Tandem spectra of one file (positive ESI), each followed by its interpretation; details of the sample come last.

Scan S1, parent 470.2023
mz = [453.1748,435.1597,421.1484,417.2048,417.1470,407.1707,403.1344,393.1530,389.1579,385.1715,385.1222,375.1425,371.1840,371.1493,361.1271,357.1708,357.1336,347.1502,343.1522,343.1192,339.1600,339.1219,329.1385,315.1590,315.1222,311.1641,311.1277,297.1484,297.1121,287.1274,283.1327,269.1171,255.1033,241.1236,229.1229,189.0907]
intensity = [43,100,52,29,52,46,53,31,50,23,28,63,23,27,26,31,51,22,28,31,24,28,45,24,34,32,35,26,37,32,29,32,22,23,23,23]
assignment = ["C22H29O10+ loss of NH3","","C21H25O9+ loss of CH7NO","","","C21H27O8+ loss of CH5NO2","","C20H25O8+ loss of C2H7NO2","C21H25O7+ loss of CH7NO3","C18H27NO8+•","","C20H23O7+ loss of C2H9NO3","","C21H23O6+ loss of CH9NO4","C19H21O7+ loss of C3H11NO3","C21H25O5+ loss of CH7NO5","C20H21O6+ loss of C2H11NO4","C19H23O6+ loss of C3H9NO4","","C19H19O6+ loss of C3H13NO4","C21H23O4+ loss of CH9NO6","C20H19O5+ loss of C2H13NO5","C19H21O5+ loss of C3H11NO5","C19H23O4+ loss of C3H9NO6","","C20H23O3+ loss of C2H9NO7","C19H19O4+ loss of C3H13NO6","C19H21O3+ loss of C3H11NO7","","C17H19O4+ loss of C5H13NO6","","","C19H13N+•","C16H17O2+","C15H17O2+","C12H13O2+"]
Composition C22H32NO10+; not identified further. Estimated probability 1.00. RT 369 s.

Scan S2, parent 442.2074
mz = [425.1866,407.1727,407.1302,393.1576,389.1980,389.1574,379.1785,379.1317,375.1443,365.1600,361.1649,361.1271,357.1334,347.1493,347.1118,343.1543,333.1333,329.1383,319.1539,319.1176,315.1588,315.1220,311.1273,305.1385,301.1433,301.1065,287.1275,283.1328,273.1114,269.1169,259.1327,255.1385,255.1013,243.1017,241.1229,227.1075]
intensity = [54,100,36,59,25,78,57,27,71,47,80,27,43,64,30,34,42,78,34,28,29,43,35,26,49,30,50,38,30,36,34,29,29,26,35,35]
assignment = ["","","","","","","","","C20H23O7+ loss of CH9NO2","C19H25O7+ loss of C2H7NO2","C20H25O6+ loss of CH7NO3","C19H21O7+ loss of C2H11NO2","C20H21O6+ loss of CH11NO3","C19H23O6+ loss of C2H9NO3","C18H19O7+ loss of C3H13NO2","C20H23O5+ loss of CH9NO4","C18H21O6+ loss of C3H11NO3","C19H21O5+ loss of C2H11NO4","C18H23O5+ loss of C3H9NO4","","C19H23O4+ loss of C2H9NO5","C18H19O5+ loss of C3H13NO4","C19H19O4+ loss of C2H13NO5","C17H21O5+ loss of C4H11NO4","C18H21O4+ loss of C3H11NO5","","","C18H19O3+ loss of C3H13NO6","","","C16H19O3+ loss of C5H13NO6","","","C15H15O3+ loss of C6H17NO6","C16H17O2+","C15H15O2+"]
Likely formula C21H28O9 ([M+NH4]+, ion C21H32NO9+). Estimated probability 0.96. RT 373 s.

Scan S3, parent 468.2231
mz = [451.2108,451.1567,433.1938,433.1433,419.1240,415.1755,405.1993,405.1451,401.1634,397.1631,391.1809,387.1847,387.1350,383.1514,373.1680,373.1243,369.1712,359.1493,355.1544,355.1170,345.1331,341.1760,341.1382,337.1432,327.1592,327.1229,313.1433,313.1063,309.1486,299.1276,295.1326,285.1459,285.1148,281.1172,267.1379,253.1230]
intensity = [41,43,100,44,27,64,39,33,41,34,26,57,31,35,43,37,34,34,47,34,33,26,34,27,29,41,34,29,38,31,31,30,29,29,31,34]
Composition C23H34NO9+; not identified further. RT 371 s.

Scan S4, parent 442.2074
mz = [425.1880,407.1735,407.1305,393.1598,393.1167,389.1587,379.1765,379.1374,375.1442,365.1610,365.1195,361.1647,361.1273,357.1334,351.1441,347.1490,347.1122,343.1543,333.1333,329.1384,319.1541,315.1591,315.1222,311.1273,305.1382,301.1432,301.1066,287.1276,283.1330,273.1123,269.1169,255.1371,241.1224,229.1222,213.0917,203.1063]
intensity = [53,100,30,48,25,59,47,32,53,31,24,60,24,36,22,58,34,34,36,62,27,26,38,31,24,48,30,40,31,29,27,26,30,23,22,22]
assignment = ["","","","","","C21H25O7+ loss of 2 H2O + NH3","C20H27O7+ loss of CH5NO2","C19H23O8+ loss of C2H9NO","C20H23O7+ loss of CH9NO2","C19H25O7+ loss of C2H7NO2","","C20H25O6+ loss of CH7NO3","C19H21O7+ loss of C2H11NO2","C20H21O6+ loss of CH11NO3","C18H23O7+ loss of C3H9NO2","C19H23O6+ loss of C2H9NO3","C18H19O7+ loss of C3H13NO2","C20H23O5+ loss of CH9NO4","C18H21O6+ loss of C3H11NO3","C19H21O5+ loss of C2H11NO4","C18H23O5+ loss of C3H9NO4","C19H23O4+ loss of C2H9NO5","C18H19O5+ loss of C3H13NO4","C19H19O4+ loss of C2H13NO5","C17H21O5+ loss of C4H11NO4","C18H21O4+ loss of C3H11NO5","","","C18H19O3+ loss of C3H13NO6","","","","C16H17O2+","C15H17O2+","C14H13O2+","C13H15O2+"]
Likely formula C21H28O9 ([M+NH4]+, ion C21H32NO9+). Estimated probability 0.95. RT 366 s.

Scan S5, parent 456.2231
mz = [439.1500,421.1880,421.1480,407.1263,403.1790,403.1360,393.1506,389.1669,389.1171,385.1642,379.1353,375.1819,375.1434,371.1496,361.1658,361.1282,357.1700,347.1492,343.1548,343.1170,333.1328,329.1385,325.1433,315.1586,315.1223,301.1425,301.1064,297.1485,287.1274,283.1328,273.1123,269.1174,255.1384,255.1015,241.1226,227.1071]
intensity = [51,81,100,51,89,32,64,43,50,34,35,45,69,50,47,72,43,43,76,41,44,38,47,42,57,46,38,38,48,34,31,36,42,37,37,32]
Composition C22H34NO9+; not identified further. A better scan would help confirm this. RT 372 s.

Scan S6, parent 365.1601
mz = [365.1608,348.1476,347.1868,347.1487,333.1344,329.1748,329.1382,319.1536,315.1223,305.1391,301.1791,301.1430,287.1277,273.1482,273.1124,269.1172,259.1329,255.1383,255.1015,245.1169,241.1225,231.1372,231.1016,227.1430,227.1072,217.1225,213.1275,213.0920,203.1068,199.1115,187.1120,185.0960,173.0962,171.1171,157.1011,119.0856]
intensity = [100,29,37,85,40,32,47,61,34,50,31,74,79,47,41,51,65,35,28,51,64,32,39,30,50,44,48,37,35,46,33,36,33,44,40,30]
assignment = ["precursor","","","C19H23O6+ loss of H2O","C18H21O6+ loss of CH4O","","C19H21O5+ loss of 2 H2O","C18H23O5+ loss of CH2O2","C18H19O5+ loss of CH6O2","C17H21O5+ loss of C2H4O2","","C18H21O4+ loss of CH2O2 + H2O","C17H19O4+ loss of C2H6O3","C17H21O3+ loss of C2H4O4","C16H17O4+ loss of C3H8O3","C17H17O3+ loss of C2H8O4","C16H19O3+ loss of C3H6O4","C17H19O2+ loss of C2H6O5","C16H15O3+ loss of C3H10O4","C15H17O3+ loss of C4H8O4","C16H17O2+ loss of C3H8O5","C15H19O2+ loss of C4H6O5","C14H15O3+ loss of C5H10O4","C16H19O+ loss of C3H6O6","C15H15O2+ loss of C4H10O5","C14H17O2+ loss of C5H8O5","C15H17O+ loss of C4H8O6","C14H13O2+ loss of C5H12O5","C13H15O2+ loss of C6H10O5","C14H15O+ loss of C5H10O6","C13H15O+ loss of C6H10O6","C13H13O+ loss of C6H12O6","C12H13O+ loss of C7H12O6","C13H15+ loss of C6H10O7","C12H13+","C9H11+"]
Likely formula C19H24O7 ([M+H]+, ion C19H25O7+). Estimated probability 0.90. RT 374 s.

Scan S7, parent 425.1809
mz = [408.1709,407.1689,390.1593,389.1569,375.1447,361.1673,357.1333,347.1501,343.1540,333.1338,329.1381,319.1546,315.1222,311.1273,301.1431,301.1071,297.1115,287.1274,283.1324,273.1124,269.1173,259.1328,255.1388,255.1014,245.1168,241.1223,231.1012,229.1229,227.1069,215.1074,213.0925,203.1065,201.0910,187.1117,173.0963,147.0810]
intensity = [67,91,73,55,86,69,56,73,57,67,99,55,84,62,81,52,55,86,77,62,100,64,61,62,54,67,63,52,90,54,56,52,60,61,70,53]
assignment = ["","C21H27O8+ loss of H2O","","","C20H23O7+ loss of CH6O2","","C20H21O6+ loss of CH8O3","C19H23O6+ loss of C2H6O3","C20H23O5+ loss of CH6O4","C18H21O6+ loss of C3H8O3","C19H21O5+ loss of C2H8O4","C18H23O5+ loss of C3H6O4","C18H19O5+ loss of C3H10O4","C19H19O4+ loss of C2H10O5","C18H21O4+ loss of C3H8O5","","C18H17O4+ loss of C3H12O5","C17H19O4+ loss of C4H10O5","C18H19O3+ loss of C3H10O6","C16H17O4+ loss of C5H12O5","","C16H19O3+ loss of C5H10O6","C17H19O2+ loss of C4H10O7","","C15H17O3+ loss of C6H12O6","C16H17O2+ loss of C5H12O7","C14H15O3+ loss of C7H14O6","C15H17O2+ loss of C6H12O7","C15H15O2+ loss of C6H14O7","C14H15O2+","","C13H15O2+","C13H13O2+","C13H15O+","C12H13O+","C10H11O+"]
Composition C21H29O9+; not identified further. Estimated probability 0.97. RT 373 s.

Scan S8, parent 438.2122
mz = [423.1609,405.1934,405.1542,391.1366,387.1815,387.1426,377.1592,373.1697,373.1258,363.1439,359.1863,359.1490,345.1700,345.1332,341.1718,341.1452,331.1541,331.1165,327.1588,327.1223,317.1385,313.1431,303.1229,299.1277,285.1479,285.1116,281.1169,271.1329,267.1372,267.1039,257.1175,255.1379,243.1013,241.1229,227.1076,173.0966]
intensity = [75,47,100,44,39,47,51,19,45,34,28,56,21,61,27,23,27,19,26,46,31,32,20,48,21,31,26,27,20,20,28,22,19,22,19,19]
Composition C22H32NO8+; not identified further. A better scan would help confirm this. RT 367 s.

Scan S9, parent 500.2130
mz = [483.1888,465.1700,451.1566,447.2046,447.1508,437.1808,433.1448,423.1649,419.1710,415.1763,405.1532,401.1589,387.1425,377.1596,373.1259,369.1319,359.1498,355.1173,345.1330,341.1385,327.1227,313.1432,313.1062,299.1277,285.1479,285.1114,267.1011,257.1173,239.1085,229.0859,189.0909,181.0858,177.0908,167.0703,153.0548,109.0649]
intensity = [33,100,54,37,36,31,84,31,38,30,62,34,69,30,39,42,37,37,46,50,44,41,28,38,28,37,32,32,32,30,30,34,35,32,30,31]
assignment = ["C23H31O11+ loss of NH3","","","","","C22H29O9+ loss of CH5NO2","","C21H27O9+ loss of C2H7NO2","C22H27O8+ loss of CH7NO3","","C21H25O8+ loss of C2H9NO3","C22H25O7+ loss of CH9NO4","C21H23O7+ loss of C2H11NO4","C20H25O7+ loss of C3H9NO4","","C21H21O6+ loss of C2H13NO5","C20H23O6+ loss of C3H11NO5","C20H19O6+ loss of C3H15NO5","","C20H21O5+ loss of C3H13NO6","","","","","C18H21O3+","","C17H15O3+","C16H17O3+","","C14H13O3+","C12H13O2+","C10H13O3+","C11H13O2+","C9H11O3+","C8H9O3+","C7H9O+"]
Likely formula C23H30O11 ([M+NH4]+, ion C23H34NO11+). Estimated probability 0.95. RT 372 s.

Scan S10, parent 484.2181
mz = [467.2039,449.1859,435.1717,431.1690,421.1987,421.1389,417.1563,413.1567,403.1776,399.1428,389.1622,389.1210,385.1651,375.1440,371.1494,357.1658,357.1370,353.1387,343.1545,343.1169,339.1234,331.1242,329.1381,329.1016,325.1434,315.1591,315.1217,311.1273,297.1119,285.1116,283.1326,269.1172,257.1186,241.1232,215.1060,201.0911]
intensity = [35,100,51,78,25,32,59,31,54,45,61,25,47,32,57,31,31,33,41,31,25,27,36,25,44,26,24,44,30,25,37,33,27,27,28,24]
Likely formula C23H30O10 ([M+NH4]+, ion C23H34NO10+). RT 359 s.

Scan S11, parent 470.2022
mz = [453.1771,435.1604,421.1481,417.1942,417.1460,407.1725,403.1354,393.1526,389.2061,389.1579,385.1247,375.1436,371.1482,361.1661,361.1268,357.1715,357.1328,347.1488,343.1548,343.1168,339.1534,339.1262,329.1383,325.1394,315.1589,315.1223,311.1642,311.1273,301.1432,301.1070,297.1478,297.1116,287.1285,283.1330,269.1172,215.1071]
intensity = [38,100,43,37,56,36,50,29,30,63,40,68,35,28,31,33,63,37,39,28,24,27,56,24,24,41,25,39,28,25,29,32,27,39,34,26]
assignment = ["C22H29O10+ loss of NH3","","C21H25O9+ loss of CH7NO","","","","","C20H25O8+ loss of C2H7NO2","","C21H25O7+ loss of CH7NO3","","C20H23O7+ loss of C2H9NO3","C21H23O6+ loss of CH9NO4","C20H25O6+ loss of C2H7NO4","C19H21O7+ loss of C3H11NO3","C21H25O5+ loss of CH7NO5","C20H21O6+ loss of C2H11NO4","C19H23O6+ loss of C3H9NO4","C20H23O5+ loss of C2H9NO5","C19H19O6+ loss of C3H13NO4","","","C19H21O5+ loss of C3H11NO5","","C19H23O4+ loss of C3H9NO6","","C20H23O3+ loss of C2H9NO7","C19H19O4+ loss of C3H13NO6","C18H21O4+ loss of C4H11NO6","","C19H21O3+ loss of C3H11NO7","","C17H19O4+ loss of C5H13NO6","","","C14H15O2+"]
Composition C22H32NO10+; not identified further. Estimated probability 1.00. RT 363 s.

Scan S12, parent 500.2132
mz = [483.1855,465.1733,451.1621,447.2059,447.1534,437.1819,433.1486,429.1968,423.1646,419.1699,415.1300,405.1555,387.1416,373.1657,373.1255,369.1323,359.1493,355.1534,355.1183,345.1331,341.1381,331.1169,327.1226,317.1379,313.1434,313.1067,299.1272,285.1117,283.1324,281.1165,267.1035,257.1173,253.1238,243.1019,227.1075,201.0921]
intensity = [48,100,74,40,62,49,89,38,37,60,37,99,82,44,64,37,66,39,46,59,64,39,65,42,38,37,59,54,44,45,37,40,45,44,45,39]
assignment = ["C23H31O11+ loss of NH3","C23H29O10+ loss of H2O + NH3","C22H27O10+ loss of CH7NO","","","C22H29O9+ loss of CH5NO2","C22H25O9+ loss of CH9NO2","","C21H27O9+ loss of C2H7NO2","C22H27O8+ loss of CH7NO3","","C21H25O8+ loss of C2H9NO3","","C21H25O6+ loss of C2H9NO5","","C21H21O6+ loss of C2H13NO5","C20H23O6+ loss of C3H11NO5","C21H23O5+ loss of C2H11NO6","C20H19O6+ loss of C3H15NO5","","C20H21O5+ loss of C3H13NO6","","","C18H21O5+ loss of C5H13NO6","","","","","","","C20H13N+•","C16H17O3+","C17H17O2+","C15H15O3+","C15H15O2+","C13H13O2+"]
Tentative composition C23H34NO11+. Estimated probability 0.69. RT 365 s.

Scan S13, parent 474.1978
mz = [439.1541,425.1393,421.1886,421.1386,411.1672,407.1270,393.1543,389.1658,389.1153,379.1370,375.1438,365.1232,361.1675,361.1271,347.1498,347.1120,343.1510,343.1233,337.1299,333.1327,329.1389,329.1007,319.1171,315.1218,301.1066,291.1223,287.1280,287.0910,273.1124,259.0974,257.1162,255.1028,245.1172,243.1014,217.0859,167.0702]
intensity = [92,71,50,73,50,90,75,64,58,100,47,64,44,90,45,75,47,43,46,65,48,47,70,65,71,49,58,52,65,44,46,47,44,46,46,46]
assignment = ["","","","","C20H27O9+ loss of CH5NO2","","C20H25O8+ loss of CH7NO3","","","C19H23O8+ loss of C2H9NO3","C20H23O7+ loss of CH9NO4","C18H21O8+ loss of C3H11NO3","","C19H21O7+ loss of C2H11NO4","C19H23O6+ loss of C2H9NO5","C18H19O7+ loss of C3H13NO4","","C12H23O11+ loss of C9H9N","C17H21O7+ loss of C4H11NO4","C18H21O6+ loss of C3H11NO5","C19H21O5+ loss of C2H11NO6","C18H17O6+ loss of C3H15NO5","","C18H19O5+ loss of C3H13NO6","","C16H19O5+ loss of C5H13NO6","","","","C15H15O4+","C16H17O3+","C16H15O3+","C15H17O3+","C15H15O3+","C13H13O3+","C9H11O3+"]
Likely formula C21H28O11 ([M+NH4]+, ion C21H32NO11+). Estimated probability 0.90. RT 359 s.

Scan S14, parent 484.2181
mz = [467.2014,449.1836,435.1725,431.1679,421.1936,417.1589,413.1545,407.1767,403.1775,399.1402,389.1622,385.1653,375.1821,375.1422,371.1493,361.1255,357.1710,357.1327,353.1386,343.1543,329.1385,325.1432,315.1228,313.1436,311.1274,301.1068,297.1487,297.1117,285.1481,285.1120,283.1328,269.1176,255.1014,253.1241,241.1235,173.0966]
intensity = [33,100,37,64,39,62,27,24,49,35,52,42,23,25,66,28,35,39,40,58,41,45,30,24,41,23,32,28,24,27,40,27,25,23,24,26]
Composition C23H34NO10+; not identified further. RT 365 s.

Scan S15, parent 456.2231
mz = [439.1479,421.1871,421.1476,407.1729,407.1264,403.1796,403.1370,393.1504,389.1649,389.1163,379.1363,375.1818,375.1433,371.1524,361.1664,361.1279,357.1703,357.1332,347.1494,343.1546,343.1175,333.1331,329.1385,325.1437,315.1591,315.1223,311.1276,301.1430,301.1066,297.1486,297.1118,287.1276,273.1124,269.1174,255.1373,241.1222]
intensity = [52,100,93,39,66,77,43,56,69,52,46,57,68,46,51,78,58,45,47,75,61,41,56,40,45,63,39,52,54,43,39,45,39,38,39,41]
Likely formula C22H30O9 ([M+NH4]+, ion C22H34NO9+). RT 366 s.

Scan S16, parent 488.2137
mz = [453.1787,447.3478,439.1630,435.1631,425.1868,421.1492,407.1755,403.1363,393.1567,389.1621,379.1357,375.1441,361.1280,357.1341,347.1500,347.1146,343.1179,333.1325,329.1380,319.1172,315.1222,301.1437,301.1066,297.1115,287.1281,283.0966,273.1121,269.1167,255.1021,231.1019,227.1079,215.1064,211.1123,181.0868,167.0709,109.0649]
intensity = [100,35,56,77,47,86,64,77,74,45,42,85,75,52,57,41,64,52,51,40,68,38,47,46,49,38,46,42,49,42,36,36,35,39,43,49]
assignment = ["","","","C22H27O9+ loss of 2 H2O + NH3","","C21H25O9+ loss of CH9NO2","","","","","","C20H23O7+ loss of C2H11NO4","C19H21O7+ loss of C3H13NO4","C20H21O6+ loss of C2H13NO5","C19H23O6+ loss of C3H11NO5","","C19H19O6+ loss of C3H15NO5","","C19H21O5+ loss of C3H13NO6","","","","","","","","","","C16H15O3+","C14H15O3+","C15H15O2+","C14H15O2+","C15H15O+","C10H13O3+","C9H11O3+","C7H9O+"]
Likely formula C22H30O11 ([M+NH4]+, ion C22H34NO11+). Estimated probability 0.95. RT 358 s.

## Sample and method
Source given for the study: environmental samples
MS platform: Q Exactive
Extract: solid phase extraction (PPL), methanol
Method: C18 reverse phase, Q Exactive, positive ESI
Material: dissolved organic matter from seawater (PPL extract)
Title: Lab ETNP 2017 and 2018
